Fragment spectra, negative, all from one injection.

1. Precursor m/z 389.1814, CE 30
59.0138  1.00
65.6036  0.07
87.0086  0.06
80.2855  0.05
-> Ion formula probably C18H29O9-. (p = 0.67) The spectrum may be mixed. Observed at 5.6 min.
Fragment ions: m/z 59.0138 C2H3O2-; m/z 87.0086 C3H3O3-

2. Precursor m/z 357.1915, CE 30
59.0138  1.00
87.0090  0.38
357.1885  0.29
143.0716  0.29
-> Ion formula probably C18H29O7-. (p = 0.62) The spectrum may be mixed. Observed at 5.6 min.
Fragment ions: m/z 59.0138 C2H3O2-; m/z 87.0090 C3H3O3-; m/z 143.0716 C7H11O3-; m/z 357.1885 C18H29O7- precursor

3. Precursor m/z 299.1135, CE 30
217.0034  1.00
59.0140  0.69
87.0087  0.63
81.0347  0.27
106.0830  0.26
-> Ion formula probably C14H19O7-. This scan alone may not settle the call. (p = 0.83) The spectrum may be mixed. Observed at 5.6 min.
Fragment ions: m/z 59.0140 C2H3O2-; m/z 81.0347 C5H5O-; m/z 87.0087 C3H3O3-

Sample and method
Mass spectrometer: Thermo Orbitrap ID-X Tribrid
Study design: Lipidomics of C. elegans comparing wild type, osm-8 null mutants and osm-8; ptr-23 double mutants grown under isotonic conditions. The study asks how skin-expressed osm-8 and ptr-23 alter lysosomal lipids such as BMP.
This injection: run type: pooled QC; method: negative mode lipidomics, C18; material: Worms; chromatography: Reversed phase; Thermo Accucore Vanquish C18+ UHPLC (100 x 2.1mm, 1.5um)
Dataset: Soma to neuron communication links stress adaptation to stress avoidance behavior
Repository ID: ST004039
